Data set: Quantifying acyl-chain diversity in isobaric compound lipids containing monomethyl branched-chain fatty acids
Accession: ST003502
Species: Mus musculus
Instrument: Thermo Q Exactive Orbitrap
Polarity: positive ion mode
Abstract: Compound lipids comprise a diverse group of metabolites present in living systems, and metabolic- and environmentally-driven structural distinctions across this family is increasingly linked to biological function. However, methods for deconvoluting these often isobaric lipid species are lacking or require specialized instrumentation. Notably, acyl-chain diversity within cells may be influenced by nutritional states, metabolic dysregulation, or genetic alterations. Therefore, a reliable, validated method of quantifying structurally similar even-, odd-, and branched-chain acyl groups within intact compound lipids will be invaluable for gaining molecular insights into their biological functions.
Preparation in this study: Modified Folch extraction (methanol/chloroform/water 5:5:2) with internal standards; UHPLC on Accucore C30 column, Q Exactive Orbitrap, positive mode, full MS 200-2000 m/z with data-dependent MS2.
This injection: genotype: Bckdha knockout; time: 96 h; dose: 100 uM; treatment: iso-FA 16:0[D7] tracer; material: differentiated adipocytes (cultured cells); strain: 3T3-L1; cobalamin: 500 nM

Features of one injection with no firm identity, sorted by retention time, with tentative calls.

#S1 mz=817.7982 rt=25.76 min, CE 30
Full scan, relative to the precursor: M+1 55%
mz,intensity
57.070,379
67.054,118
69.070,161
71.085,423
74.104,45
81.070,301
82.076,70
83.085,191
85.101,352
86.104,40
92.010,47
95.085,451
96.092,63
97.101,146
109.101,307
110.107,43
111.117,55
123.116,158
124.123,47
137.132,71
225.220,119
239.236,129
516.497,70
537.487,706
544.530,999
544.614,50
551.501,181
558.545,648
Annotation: Small ions: 137.132 C10H17+, 123.116 C9H15+, 111.117 C8H15+, 109.101 C8H13+, 97.101 C7H13+, 95.085 C7H11+, 85.101 C6H13+, 83.085 C6H11+, 81.070 C6H9+, 71.085 C5H11+, 69.070 C5H9+, 67.054 C5H7+, 57.070 C4H9+. Formula: undetermined. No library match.

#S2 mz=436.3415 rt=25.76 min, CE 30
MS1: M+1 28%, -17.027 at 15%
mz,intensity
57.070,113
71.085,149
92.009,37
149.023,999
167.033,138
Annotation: C26H46NO4+; most likely C26H42O4 as [M+NH4]+. No structure assigned.
Peaks: 57.070 C4H9+; 71.085 C5H11+; 149.023 C8H5O3+; 167.033 C8H7O4+
Chance of each structure for C26H42O4 [M+NH4]+: Dinonyl phthalate, CCCCCCCCCOC(=O)c1ccccc1C(=O)OCCCCCCCCC, p=0.11; Octyl decyl phthalate, CCCCCCCCCCOC(=O)c1ccccc1C(=O)OCCCCCCCC, p=0.05; 1-O-heptyl 2-O-undecyl benzene-1,2-dicarboxylate, CCCCCCCCCCCOC(=O)c1ccccc1C(=O)OCCCCCCC, p=0.04; bis(2-ethylheptyl) benzene-1,2-dicarboxylate, CCCCCC(CC)COC(=O)c1ccccc1C(=O)OCC(CC)CCCCC, p=0.03; something else, p=0.77

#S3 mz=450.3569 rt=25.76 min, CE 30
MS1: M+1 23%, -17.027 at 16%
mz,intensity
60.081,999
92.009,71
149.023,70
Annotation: Composition C27H48NO4+; not identified further. This scan alone may not settle the call.
Peaks: 60.081 C3H10N+; 149.023 C8H5O3+

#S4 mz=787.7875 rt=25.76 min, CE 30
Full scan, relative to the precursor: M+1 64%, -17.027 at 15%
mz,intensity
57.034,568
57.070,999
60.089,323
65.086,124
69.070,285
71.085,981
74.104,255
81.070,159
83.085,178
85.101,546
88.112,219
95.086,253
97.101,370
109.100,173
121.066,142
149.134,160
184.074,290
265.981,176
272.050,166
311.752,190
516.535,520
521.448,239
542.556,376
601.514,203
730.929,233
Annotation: Small ions: 109.100 C8H13+, 97.101 C7H13+, 95.086 C7H11+, 88.112 C5H14N+, 85.101 C6H13+, 83.085 C6H11+, 71.085 C5H11+, 69.070 C5H9+, 57.070 C4H9+, 57.034 C3H5O+. Formula: undetermined. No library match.

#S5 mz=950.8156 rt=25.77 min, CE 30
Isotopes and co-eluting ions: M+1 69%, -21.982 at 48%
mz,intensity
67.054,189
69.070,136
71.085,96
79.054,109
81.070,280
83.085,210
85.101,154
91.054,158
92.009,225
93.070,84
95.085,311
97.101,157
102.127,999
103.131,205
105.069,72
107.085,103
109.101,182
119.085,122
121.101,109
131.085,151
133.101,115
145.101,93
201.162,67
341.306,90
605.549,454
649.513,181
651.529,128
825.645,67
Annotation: Ion formula probably C61H108NO6+.
Peaks: 67.054 C5H7+; 69.070 C5H9+; 71.085 C5H11+; 79.054 C6H7+; 81.070 C6H9+; 83.085 C6H11+; 85.101 C6H13+; 91.054 C7H7+; 93.070 C7H9+; 95.085 C7H11+; 97.101 C7H13+; 105.069 C8H9+; 107.085 C8H11+; 109.101 C8H13+; 119.085 C9H11+; 121.101 C9H13+; 131.085 C10H11+; 133.101 C10H13+; 145.101 C11H13+; 605.549 C39H73O4+

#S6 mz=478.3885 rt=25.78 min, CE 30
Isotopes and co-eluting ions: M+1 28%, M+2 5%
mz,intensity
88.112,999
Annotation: Composition C29H52NO4+; not identified further. This scan alone may not settle the call.
Peaks: 88.112 C5H14N+

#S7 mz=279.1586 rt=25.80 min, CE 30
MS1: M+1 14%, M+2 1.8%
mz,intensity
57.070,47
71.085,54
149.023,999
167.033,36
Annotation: Tentatively MEHP, CCCCC(CC)COC(=O)c1ccccc1C(=O)O (C16H22O4, [M+H]+).
Peaks: 57.070 C4H9+; 71.085 C5H11+; 149.023 C8H5O3+
Chance of each structure for C16H22O4 [M+H]+: MEHP, CCCCC(CC)COC(=O)c1ccccc1C(=O)O, p=0.66; Octyl hydrogen phthalate, CCCCCCCCOC(=O)c1ccccc1C(=O)O, p=0.04; something else, p=0.30

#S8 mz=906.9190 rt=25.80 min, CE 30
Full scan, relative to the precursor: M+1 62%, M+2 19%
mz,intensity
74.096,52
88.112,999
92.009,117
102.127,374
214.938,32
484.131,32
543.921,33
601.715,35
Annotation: Small ions: 102.127 C6H16N+, 88.112 C5H14N+, 74.096 C4H12N+. Formula: undetermined. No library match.

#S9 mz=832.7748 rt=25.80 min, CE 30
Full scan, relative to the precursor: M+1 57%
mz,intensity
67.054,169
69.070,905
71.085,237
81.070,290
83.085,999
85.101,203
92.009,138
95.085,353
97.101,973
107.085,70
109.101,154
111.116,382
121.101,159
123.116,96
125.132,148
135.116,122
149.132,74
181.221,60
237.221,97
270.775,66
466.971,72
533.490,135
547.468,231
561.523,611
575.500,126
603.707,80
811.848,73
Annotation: C53H102NO5+; most likely C53H98O5 as [M+NH4]+. No structure assigned.
Peaks: 67.054 C5H7+; 69.070 C5H9+; 71.085 C5H11+; 81.070 C6H9+; 83.085 C6H11+; 85.101 C6H13+; 95.085 C7H11+; 97.101 C7H13+; 107.085 C8H11+; 109.101 C8H13+; 111.116 C8H15+; 121.101 C9H13+; 123.116 C9H15+; 125.132 C9H17+; 135.116 C10H15+; 149.132 C11H17+; 237.221 C16H29O+; 533.490 C35H65O3+; 561.523 C37H69O3+; 575.500 C37H67O4+

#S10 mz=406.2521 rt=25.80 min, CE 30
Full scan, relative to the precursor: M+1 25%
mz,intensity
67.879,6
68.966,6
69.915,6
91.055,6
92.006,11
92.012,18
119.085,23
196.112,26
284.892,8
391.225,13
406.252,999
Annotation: Tentatively diAMS, CC(C)(c1ccccc1)c1ccc(Nc2ccc(C(C)(C)c3ccccc3)cc2)cc1 (C30H31N, [M+H]+).

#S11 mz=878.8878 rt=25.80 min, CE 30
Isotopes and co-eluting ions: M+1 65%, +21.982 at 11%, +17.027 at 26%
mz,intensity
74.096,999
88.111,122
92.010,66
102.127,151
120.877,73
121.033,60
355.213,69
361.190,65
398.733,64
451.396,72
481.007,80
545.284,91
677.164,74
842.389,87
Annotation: Small ions: 102.127 C6H16N+, 88.111 C5H14N+, 74.096 C4H12N+. Formula: undetermined. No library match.

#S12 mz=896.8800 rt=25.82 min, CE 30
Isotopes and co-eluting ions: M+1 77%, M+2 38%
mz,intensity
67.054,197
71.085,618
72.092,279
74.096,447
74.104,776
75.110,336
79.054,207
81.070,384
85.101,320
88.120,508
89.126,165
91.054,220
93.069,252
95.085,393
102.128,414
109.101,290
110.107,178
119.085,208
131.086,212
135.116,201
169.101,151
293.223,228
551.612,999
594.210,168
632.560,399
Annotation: Small ions: 169.101 C13H13+, 135.116 C10H15+, 131.086 C10H11+, 119.085 C9H11+, 109.101 C8H13+, 102.128 C6H16N+, 95.085 C7H11+, 93.069 C7H9+, 91.054 C7H7+, 85.101 C6H13+, 81.070 C6H9+, 79.054 C6H7+, 74.096 C4H12N+, 71.085 C5H11+, 67.054 C5H7+. Possible markers: 91.054 (benzyl or tropylium). Formula: undetermined. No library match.

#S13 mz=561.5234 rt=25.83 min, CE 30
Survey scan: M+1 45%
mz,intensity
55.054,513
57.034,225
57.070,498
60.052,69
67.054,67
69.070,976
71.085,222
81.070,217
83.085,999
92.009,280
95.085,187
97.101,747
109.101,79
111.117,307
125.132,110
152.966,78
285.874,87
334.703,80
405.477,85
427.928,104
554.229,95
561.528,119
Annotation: Tentative formulas, best first: C37H69O3+ (score 0.87, explains 74%). If C37H69O3+: fragments: 125.132 C9H17+, 111.117 C8H15+, 109.101 C8H13+, 97.101 C7H13+, 95.085 C7H11+, 83.085 C6H11+, 81.070 C6H9+, 71.085 C5H11+, 69.070 C5H9+, 67.054 C5H7+, 57.070 C4H9+, 57.034 C3H5O+, 55.054 C4H7+. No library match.

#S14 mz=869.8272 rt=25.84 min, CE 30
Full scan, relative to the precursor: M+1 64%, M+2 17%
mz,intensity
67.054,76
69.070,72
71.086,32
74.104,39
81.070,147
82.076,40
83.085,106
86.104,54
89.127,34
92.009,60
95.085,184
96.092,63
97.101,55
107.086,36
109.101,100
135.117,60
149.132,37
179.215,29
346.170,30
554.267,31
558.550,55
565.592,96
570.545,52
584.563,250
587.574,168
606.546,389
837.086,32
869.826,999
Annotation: Small ions: 149.132 C11H17+, 135.117 C10H15+, 109.101 C8H13+, 107.086 C8H11+, 97.101 C7H13+, 95.085 C7H11+, 83.085 C6H11+, 81.070 C6H9+, 71.086 C5H11+, 69.070 C5H9+, 67.054 C5H7+. Formula: undetermined. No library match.

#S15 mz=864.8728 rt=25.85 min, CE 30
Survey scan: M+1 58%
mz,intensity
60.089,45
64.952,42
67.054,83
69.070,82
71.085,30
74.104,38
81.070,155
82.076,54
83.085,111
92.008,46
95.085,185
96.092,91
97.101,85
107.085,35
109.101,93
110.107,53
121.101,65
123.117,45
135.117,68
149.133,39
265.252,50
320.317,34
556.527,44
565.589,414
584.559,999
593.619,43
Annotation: Small ions: 135.117 C10H15+, 121.101 C9H13+, 109.101 C8H13+, 97.101 C7H13+, 95.085 C7H11+, 83.085 C6H11+, 81.070 C6H9+, 69.070 C5H9+, 67.054 C5H7+. Formula: undetermined. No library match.
